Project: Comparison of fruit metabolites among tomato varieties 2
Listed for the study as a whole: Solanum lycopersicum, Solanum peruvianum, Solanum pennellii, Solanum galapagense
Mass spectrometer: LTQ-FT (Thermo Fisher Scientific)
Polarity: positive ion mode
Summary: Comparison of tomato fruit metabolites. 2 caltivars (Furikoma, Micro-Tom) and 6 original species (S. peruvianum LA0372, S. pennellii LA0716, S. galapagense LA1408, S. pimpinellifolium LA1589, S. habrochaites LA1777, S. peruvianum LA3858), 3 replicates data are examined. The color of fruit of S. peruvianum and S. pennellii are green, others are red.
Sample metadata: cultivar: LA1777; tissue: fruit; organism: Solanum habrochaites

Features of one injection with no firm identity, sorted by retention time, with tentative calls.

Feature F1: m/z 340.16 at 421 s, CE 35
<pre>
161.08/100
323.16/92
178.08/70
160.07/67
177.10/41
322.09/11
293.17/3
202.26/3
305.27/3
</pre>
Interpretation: Tentative composition C16H23N2O6+. The selected precursor is its M+1 isotope peak.

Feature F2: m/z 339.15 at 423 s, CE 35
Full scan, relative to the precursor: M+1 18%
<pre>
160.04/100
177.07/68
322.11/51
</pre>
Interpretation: Ion C16H23N2O6+, likely [M+H]+ of C16H22N2O6; structure open. A better scan would help confirm this. Confidence 0.92.
Structure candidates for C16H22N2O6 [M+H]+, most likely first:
- NCCc1c[nH]c2ccc(OC3OC(CO)C(O)C(O)C3O)cc12 (in silico): 8%
- NCCc1cn(C2CC(O)C(O)C(O)(CO)O2)c2ccc(O)cc12: 3%
- something else: 89%

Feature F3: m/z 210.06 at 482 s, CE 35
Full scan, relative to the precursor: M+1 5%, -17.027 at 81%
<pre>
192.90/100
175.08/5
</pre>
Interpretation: Tentative composition C6H12NO7+. Another ion of the same compound would help confirm this.

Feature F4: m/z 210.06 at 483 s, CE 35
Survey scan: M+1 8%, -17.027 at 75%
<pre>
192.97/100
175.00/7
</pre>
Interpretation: Tentative composition C6H12NO7+. Another ion of the same compound would help confirm this.

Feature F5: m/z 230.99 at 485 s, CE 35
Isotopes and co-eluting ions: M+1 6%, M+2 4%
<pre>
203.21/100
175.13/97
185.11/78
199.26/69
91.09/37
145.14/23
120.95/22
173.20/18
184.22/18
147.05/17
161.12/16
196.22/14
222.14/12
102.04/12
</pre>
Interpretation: Tentative composition C6H8KO7+. Another ion of the same compound would help confirm this.

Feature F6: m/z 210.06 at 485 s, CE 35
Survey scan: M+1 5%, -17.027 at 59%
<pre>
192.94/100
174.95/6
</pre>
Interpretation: Tentative composition C6H12NO7+. Another ion of the same compound would help confirm this.

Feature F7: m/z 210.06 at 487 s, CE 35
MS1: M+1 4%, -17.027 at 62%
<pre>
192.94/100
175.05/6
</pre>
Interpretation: Tentative composition C6H12NO7+. Another ion of the same compound would help confirm this.

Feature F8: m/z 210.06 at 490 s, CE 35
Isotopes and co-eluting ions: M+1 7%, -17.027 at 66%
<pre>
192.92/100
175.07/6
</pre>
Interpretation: Tentative composition C6H12NO7+. Another ion of the same compound would help confirm this.

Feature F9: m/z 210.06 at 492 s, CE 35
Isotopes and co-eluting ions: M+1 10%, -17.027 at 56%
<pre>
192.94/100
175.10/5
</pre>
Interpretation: Tentative composition C6H12NO7+. Another ion of the same compound would help confirm this.

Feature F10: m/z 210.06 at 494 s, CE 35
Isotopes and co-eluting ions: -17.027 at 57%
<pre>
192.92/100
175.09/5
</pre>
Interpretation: Tentative composition C6H12NO7+. Another ion of the same compound would help confirm this.

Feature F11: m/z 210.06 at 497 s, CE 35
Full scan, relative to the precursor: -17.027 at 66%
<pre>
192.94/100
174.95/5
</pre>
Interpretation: Tentative composition C6H12NO7+. Another ion of the same compound would help confirm this.

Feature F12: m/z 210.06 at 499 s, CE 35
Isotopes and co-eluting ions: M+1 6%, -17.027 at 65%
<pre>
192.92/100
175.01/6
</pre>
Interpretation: Tentative composition C6H12NO7+. Another ion of the same compound would help confirm this.

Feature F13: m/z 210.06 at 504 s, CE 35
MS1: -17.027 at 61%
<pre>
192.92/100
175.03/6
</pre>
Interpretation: Tentative composition C6H12NO7+. Another ion of the same compound would help confirm this.

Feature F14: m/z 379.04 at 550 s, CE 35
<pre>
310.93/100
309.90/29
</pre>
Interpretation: Reads as inorganic or metal-containing ion. A better scan would help confirm this. Confidence 0.78.

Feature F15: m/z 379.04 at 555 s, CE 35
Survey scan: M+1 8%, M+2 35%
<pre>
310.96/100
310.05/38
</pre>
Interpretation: Reads as inorganic or metal-containing ion. A better scan would help confirm this. Confidence 0.78.
